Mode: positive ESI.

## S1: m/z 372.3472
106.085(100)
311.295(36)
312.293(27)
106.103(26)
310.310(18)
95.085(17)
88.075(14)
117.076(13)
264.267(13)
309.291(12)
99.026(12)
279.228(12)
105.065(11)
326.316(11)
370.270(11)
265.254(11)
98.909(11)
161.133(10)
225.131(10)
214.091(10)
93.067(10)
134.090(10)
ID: The ion is C22H46NO3+. RT = 8.6 min

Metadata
Species named by the depositors: Pseudomonas aeruginosa group
Instrument: maXis
Setting: pH 6
Health: cystic fibrosis
Material: sputum culture in artificial CF medium
Data set: WinCF pH Experiments
Repository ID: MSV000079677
